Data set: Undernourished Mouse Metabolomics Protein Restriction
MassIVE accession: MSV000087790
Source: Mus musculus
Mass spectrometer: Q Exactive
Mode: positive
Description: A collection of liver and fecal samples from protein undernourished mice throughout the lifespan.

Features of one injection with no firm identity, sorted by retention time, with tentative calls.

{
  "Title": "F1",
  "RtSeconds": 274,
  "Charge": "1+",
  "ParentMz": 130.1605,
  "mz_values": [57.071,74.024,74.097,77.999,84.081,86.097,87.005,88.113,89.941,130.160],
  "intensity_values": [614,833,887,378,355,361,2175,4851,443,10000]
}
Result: Ion formula probably C8H20N+. A better scan would help confirm this.
Annotated peaks: 57.071 C4H9+; 74.097 C4H12N+; 86.097 C5H12N+; 88.113 C5H14N+; 130.160 C8H20N+ precursor

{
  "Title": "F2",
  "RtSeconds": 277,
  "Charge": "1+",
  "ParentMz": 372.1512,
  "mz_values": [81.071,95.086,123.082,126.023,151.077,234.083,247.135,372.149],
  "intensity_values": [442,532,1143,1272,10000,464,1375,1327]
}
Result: Ion C17H26NO6S+, likely [M+H]+ of C17H25NO6S; structure open. A better scan would help confirm this.
Annotated peaks: 81.071 C6H9+; 95.086 C7H11+; 123.082 C8H11O+; 126.023 C2H8NO3S+; 151.077 C9H11O2+; 372.149 C17H26NO6S+ precursor
Ranked candidates for C17H25NO6S [M+H]+: Cc1c(O)cc2c(c1C)OC(C)(CCC(=O)NCCS(=O)(=O)O)CC2 (in silico), p=16%; other, p=84%

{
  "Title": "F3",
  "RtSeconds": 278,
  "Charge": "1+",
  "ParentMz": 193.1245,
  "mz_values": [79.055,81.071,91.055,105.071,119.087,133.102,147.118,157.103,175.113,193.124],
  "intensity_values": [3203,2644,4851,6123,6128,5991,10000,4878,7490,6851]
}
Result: Ion formula probably C12H17O2+. A better scan would help confirm this.
Annotated peaks: 79.055 C6H7+; 81.071 C6H9+; 91.055 C7H7+; 105.071 C8H9+; 119.087 C9H11+; 133.102 C10H13+; 147.118 C11H15+; 157.103 C12H13+; 175.113 C12H15O+; 193.124 C12H17O2+ precursor

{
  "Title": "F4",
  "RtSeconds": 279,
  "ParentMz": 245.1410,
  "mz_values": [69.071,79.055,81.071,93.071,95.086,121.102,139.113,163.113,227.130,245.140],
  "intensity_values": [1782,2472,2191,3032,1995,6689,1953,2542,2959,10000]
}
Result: Ion formula probably C12H21O5+. A better scan would help confirm this.
Annotated peaks: 69.071 C5H9+; 79.055 C6H7+; 81.071 C6H9+; 93.071 C7H9+; 95.086 C7H11+; 121.102 C9H13+; 139.113 C9H15O+; 163.113 C11H15O+; 227.130 C12H19O4+; 245.140 C12H21O5+ precursor

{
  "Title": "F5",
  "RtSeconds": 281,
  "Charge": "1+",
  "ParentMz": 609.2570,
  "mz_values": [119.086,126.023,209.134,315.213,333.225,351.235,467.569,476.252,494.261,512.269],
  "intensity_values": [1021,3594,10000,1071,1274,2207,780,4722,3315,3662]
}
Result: Ion formula probably C26H45N2O10S2+.
Annotated peaks: 119.086 C9H11+; 126.023 C2H8NO3S+; 494.261 C23H44NO6S2+; 512.269 C26H42NO7S+
Ranked candidates for C26H41NO10S2 [M+NH4]+: CC(CCC(=O)NCCS(=O)(=O)O)C1CCC2C3C(=O)CC4CC(=O)CCC4(C)C3CC(OS(=O)(=O)O)C12C (in silico), p=11%; CC(CCC(=O)NCCS(=O)(=O)O)C1CCC2C3C(OS(=O)(=O)O)CC4=CC(=O)CCC4(C)C3CC(O)C12C (in silico), p=4%; other, p=85%

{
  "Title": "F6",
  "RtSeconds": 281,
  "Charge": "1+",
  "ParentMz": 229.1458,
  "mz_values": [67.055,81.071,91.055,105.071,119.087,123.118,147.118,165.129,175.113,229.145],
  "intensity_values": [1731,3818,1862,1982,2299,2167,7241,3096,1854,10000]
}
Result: Tentatively the lipid FA 12:2;O2 (C12H20O4, [M+H]+). A better scan would help confirm this.
Annotated peaks: 67.055 C5H7+; 81.071 C6H9+; 91.055 C7H7+; 105.071 C8H9+; 119.087 C9H11+; 123.118 C9H15+; 147.118 C11H15+; 165.129 C11H17O+; 175.113 C12H15O+; 229.145 C12H21O4+ precursor

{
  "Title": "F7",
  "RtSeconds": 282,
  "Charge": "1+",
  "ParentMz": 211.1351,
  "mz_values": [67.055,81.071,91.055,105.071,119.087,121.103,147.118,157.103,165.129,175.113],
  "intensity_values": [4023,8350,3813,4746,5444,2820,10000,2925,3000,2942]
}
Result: Ion formula probably C12H19O3+. A better scan would help confirm this.
Annotated peaks: 67.055 C5H7+; 81.071 C6H9+; 91.055 C7H7+; 105.071 C8H9+; 119.087 C9H11+; 121.103 C9H13+; 147.118 C11H15+; 157.103 C12H13+; 165.129 C11H17O+; 175.113 C12H15O+

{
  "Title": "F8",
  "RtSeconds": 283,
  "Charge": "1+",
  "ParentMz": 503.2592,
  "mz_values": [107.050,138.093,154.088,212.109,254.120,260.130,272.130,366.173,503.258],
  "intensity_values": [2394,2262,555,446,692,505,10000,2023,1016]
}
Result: Ion formula probably C30H35N2O5+.
Annotated peaks: 107.050 C7H7O+; 138.093 C8H12NO+; 154.088 C8H12NO2+; 212.109 C14H14NO+; 254.120 C16H16NO2+; 260.130 C15H18NO3+; 272.130 C16H18NO3+; 366.173 C22H24NO4+; 503.258 C30H35N2O5+ precursor

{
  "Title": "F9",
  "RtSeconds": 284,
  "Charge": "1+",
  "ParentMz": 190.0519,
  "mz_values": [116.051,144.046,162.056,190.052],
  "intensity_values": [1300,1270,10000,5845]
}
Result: The ion is C7H12NO3S+.

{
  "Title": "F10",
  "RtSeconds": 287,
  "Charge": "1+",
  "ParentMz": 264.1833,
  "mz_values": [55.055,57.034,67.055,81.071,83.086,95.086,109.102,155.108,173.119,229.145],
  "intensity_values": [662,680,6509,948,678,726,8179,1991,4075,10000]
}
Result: Tentatively the lipid MG 9:1;O (C12H22O5, [M+NH4]+). A better scan would help confirm this.
Annotated peaks: 55.055 C4H7+; 57.034 C3H5O+; 67.055 C5H7+; 81.071 C6H9+; 83.086 C6H11+; 95.086 C7H11+; 109.102 C8H13+; 155.108 C9H15O2+; 173.119 C9H17O3+; 229.145 C12H21O4+

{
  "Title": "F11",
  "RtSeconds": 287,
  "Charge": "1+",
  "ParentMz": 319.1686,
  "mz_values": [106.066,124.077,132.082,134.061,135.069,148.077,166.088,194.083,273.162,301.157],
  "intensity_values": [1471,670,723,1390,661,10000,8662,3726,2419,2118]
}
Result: Ion C17H23N2O4+, likely [M+H]+ of C17H22N2O4; structure open. A better scan would help confirm this.
Annotated peaks: 106.066 C7H8N+; 124.077 C7H10NO+; 132.082 C9H10N+; 134.061 C8H8NO+; 148.077 C9H10NO+; 166.088 C9H12NO2+; 194.083 C10H12NO3+; 273.162 C16H21N2O2+; 301.157 C17H21N2O3+

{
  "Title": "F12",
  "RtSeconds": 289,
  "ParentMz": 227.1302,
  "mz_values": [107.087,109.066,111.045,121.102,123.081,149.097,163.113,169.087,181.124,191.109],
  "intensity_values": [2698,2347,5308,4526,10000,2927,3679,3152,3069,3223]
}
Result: Ion C12H19O4+, likely [M+H]+ of C12H18O4; structure open. A better scan would help confirm this.
Annotated peaks: 107.087 C8H11+; 109.066 C7H9O+; 111.045 C6H7O2+; 121.102 C9H13+; 123.081 C8H11O+; 149.097 C10H13O+; 163.113 C11H15O+; 169.087 C9H13O3+; 181.124 C11H17O2+; 191.109 C12H15O2+

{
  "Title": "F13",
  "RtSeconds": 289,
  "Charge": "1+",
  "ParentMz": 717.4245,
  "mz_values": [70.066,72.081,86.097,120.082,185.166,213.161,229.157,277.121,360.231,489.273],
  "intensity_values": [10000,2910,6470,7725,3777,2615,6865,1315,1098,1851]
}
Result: Ion C36H57N6O9+, likely [M+H]+ of C36H56N6O9; structure open. A better scan would help confirm this.
Annotated peaks: 70.066 C4H8N+; 72.081 C4H10N+; 86.097 C5H12N+; 120.082 C8H10N+; 185.166 C10H21N2O+; 213.161 C11H21N2O2+

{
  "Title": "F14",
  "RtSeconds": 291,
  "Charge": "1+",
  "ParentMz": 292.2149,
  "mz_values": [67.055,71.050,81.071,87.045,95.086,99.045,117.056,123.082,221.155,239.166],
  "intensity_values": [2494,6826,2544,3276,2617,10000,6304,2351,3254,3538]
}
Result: Tentatively the lipid FA 14:1;O3 (C14H26O5, [M+NH4]+).
Annotated peaks: 67.055 C5H7+; 71.050 C4H7O+; 81.071 C6H9+; 87.045 C4H7O2+; 95.086 C7H11+; 99.045 C5H7O2+; 117.056 C5H9O3+; 123.082 C8H11O+; 221.155 C14H21O2+; 239.166 C14H23O3+

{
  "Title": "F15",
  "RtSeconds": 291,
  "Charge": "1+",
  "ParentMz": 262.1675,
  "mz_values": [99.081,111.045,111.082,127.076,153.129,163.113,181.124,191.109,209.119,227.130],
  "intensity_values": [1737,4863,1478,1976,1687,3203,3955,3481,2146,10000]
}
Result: Ion formula probably C12H24NO5+. A better scan would help confirm this.
Annotated peaks: 99.081 C6H11O+; 111.045 C6H7O2+; 111.082 C7H11O+; 127.076 C7H11O2+; 153.129 C10H17O+; 163.113 C11H15O+; 181.124 C11H17O2+; 191.109 C12H15O2+; 209.119 C12H17O3+; 227.130 C12H19O4+
Ranked candidates for C12H20O5 [M+NH4]+: 4-Oxododecanedioic acid, O=C(O)CCCCCCCC(=O)CCC(=O)O, p=29%; other, p=71%

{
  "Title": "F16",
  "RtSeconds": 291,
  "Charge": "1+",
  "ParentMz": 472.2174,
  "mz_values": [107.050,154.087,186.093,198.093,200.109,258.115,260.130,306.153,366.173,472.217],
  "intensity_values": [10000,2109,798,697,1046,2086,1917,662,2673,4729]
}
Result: Ion formula probably C22H34NO10+. A better scan would help confirm this.
Annotated peaks: 107.050 C7H7O+; 154.087 C8H12NO2+; 186.093 C12H12NO+; 198.093 C13H12NO+; 200.109 C13H14NO+; 258.115 C15H16NO3+; 260.130 C15H18NO3+; 306.153 C13H24NO7+; 366.173 C15H28NO9+; 472.217 C22H34NO10+ precursor

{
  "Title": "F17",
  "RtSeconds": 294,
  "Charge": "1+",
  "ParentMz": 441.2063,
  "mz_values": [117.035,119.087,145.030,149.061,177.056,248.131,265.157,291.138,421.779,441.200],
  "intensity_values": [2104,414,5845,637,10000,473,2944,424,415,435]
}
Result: [M+H]+ of C24H28N2O6, probably Diferuloyl putrescine, COc1cc(C=CC(=O)NCCCCNC(=O)C=Cc2ccc(O)c(OC)c2)ccc1O. Likely class: Cinnamic acids and derivatives. A better scan would help confirm this.
Annotated peaks: 117.035 C8H5O+; 119.087 C9H11+; 145.030 C9H5O2+; 149.061 C9H9O2+ (piece *C=Cc1ccc(O)c(OC)c1); 177.056 C10H9O3+ feruloyl acylium; 441.200 C24H29N2O6+ precursor
Ranked candidates for C24H28N2O6 [M+H]+: Diferuloyl putrescine, COc1cc(C=CC(=O)NCCCCNC(=O)C=Cc2ccc(O)c(OC)c2)ccc1O, p=78%; other, p=22%

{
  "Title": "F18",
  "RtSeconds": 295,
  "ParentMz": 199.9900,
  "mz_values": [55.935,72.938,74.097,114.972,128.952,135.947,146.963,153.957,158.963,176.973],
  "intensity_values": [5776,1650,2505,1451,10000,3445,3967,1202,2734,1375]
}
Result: Likely inorganic or metal-containing ion.

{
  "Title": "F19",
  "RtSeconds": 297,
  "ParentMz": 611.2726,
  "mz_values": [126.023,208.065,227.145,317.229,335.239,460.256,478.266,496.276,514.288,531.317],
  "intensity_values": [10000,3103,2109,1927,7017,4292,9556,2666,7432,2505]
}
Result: Ion formula probably C26H47N2O10S2+. A better scan would help confirm this.
Annotated peaks: 126.023 C2H8NO3S+; 208.065 C7H14NO4S+; 496.276 C23H46NO6S2+; 514.288 C26H44NO7S+; 531.317 C26H47N2O7S+

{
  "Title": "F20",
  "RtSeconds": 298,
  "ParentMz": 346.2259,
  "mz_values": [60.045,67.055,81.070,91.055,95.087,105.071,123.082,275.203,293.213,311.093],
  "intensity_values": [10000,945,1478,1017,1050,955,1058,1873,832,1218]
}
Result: Ion formula probably C17H32NO6+. A better scan would help confirm this.
Annotated peaks: 60.045 C2H6NO+; 67.055 C5H7+; 81.070 C6H9+; 91.055 C7H7+; 95.087 C7H11+; 105.071 C8H9+; 123.082 C8H11O+

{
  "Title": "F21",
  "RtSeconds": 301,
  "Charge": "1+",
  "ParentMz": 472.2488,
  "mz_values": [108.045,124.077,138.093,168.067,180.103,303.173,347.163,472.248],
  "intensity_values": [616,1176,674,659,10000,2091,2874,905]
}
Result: Ion formula probably C25H34N3O6+. A better scan would help confirm this.
Annotated peaks: 108.045 C6H6NO+; 124.077 C7H10NO+; 138.093 C8H12NO+; 168.067 C8H10NO3+; 180.103 C10H14NO2+; 472.248 C25H34N3O6+ precursor

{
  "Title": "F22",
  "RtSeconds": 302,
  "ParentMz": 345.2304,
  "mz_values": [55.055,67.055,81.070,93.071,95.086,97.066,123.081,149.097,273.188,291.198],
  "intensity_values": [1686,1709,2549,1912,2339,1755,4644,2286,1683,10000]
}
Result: Ion formula probably C18H33O6+. This ion alone may not settle the call.
Annotated peaks: 55.055 C4H7+; 67.055 C5H7+; 81.070 C6H9+; 93.071 C7H9+; 95.086 C7H11+; 97.066 C6H9O+; 123.081 C8H11O+; 149.097 C10H13O+; 273.188 C18H25O2+; 291.198 C18H27O3+

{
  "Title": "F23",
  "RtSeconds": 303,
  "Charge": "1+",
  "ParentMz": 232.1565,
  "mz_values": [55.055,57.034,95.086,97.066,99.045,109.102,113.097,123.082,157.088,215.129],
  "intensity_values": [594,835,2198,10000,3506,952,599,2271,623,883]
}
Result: Ion formula probably C11H22NO4+. A better scan would help confirm this.
Annotated peaks: 55.055 C4H7+; 57.034 C3H5O+; 95.086 C7H11+; 97.066 C6H9O+; 99.045 C5H7O2+; 109.102 C8H13+; 113.097 C7H13O+; 123.082 C8H11O+; 157.088 C8H13O3+; 215.129 C11H19O4+

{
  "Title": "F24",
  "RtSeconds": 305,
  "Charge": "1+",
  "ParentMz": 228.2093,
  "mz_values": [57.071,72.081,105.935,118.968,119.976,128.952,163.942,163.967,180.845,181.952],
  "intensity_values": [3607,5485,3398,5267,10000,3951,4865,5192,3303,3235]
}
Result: The ion is C12H26N3O+. A better scan would help confirm this.

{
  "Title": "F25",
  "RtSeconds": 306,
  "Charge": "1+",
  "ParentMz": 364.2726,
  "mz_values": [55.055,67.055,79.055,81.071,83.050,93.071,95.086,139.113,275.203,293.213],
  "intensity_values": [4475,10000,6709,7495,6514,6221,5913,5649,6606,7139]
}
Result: Ion formula probably C18H38NO6+. This ion alone may not settle the call.
Annotated peaks: 55.055 C4H7+; 67.055 C5H7+; 79.055 C6H7+; 81.071 C6H9+; 83.050 C5H7O+; 93.071 C7H9+; 95.086 C7H11+; 139.113 C9H15O+; 275.203 C18H27O2+; 293.213 C18H29O3+

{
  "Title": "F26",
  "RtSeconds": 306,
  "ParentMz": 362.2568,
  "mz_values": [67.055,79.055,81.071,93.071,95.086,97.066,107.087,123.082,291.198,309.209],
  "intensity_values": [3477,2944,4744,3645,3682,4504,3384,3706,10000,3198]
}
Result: [M+NH4]+ of C18H32O6; a weak lead is delta14-9-PhytoF, CCC(O)C=CC(O)C1CC(O)C(CCCCCCCC(=O)O)O1 or something close to it.
Annotated peaks: 67.055 C5H7+; 79.055 C6H7+; 81.071 C6H9+; 93.071 C7H9+; 95.086 C7H11+; 97.066 C6H9O+; 107.087 C8H11+; 123.082 C8H11O+; 291.198 C18H27O3+; 309.209 C18H29O4+
Ranked candidates for C18H32O6 [M+NH4]+: delta14-10-PhytoF, CCC(O)C=CC1OC(C(O)CCCCCCCC(=O)O)CC1O, p=12%; delta14-9-PhytoF, CCC(O)C=CC(O)C1CC(O)C(CCCCCCCC(=O)O)O1, p=6%; FA 18:2+4O, CCC(O)C1CC(O)C(C=CC(O)CCCCCCCC(=O)O)O1, p=6%; delta10-13-PhytoF, CCC1OC(C(O)C=CC(O)CCCCCCCC(=O)O)CC1O, p=5%; other, p=71%

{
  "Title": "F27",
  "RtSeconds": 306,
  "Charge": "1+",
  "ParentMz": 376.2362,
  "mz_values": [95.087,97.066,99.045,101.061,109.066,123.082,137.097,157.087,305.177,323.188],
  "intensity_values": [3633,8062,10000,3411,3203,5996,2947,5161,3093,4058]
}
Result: Ion C18H34NO7+, likely [M+NH4]+ of C18H30O7; structure open. A better scan would help confirm this.
Annotated peaks: 95.087 C7H11+; 97.066 C6H9O+; 99.045 C5H7O2+; 101.061 C5H9O2+; 109.066 C7H9O+; 123.082 C8H11O+; 137.097 C9H13O+; 157.087 C8H13O3+; 305.177 C18H25O4+; 323.188 C18H27O5+

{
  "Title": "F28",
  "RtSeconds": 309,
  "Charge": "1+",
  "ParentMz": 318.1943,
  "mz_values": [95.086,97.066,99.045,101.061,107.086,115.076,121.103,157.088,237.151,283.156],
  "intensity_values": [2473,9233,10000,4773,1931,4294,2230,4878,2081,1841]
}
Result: Ion formula probably C15H28NO6+. A better scan would help confirm this.
Annotated peaks: 95.086 C7H11+; 97.066 C6H9O+; 99.045 C5H7O2+; 101.061 C5H9O2+; 107.086 C8H11+; 115.076 C6H11O2+; 121.103 C9H13+; 157.088 C8H13O3+; 237.151 C14H21O3+; 283.156 C15H23O5+

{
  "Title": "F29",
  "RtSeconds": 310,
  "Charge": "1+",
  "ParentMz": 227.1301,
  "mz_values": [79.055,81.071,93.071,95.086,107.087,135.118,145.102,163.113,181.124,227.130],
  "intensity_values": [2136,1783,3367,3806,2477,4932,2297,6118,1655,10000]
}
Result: Ion C12H19O4+, likely [M+H]+ of C12H18O4; structure open. A better scan would help confirm this.
Annotated peaks: 79.055 C6H7+; 81.071 C6H9+; 93.071 C7H9+; 95.086 C7H11+; 107.087 C8H11+; 135.118 C10H15+; 145.102 C11H13+; 163.113 C11H15O+; 181.124 C11H17O2+; 227.130 C12H19O4+ precursor

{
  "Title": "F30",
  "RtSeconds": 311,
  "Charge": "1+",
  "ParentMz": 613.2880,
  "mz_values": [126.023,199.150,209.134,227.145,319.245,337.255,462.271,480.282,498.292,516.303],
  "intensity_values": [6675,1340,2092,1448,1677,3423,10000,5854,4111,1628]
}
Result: [M+NH4]+ of C26H45NO10S2; a weak lead is 3-Sulfocholyltaurine, CC(CCC(=O)NCCS(=O)(=O)O)C1CCC2C3C(O)CC4CC(OS(=O)(=O)O)CCC4(C)C3CC(O)C12C or something close to it.
Annotated peaks: 126.023 C2H8NO3S+; 498.292 C23H48NO6S2+; 516.303 C26H46NO7S+
Ranked candidates for C26H45NO10S2 [M+NH4]+: 3-Sulfocholyltaurine, CC(CCC(=O)NCCS(=O)(=O)O)C1CCC2C3C(O)CC4CC(OS(=O)(=O)O)CCC4(C)C3CC(O)C12C, p=26%; CC(CCC(=O)NCCS(=O)(=O)O)C1CCC2C3C(OS(=O)(=O)O)CC4CC(O)CCC4(C)C3CC(O)C12C, p=16%; other, p=58%
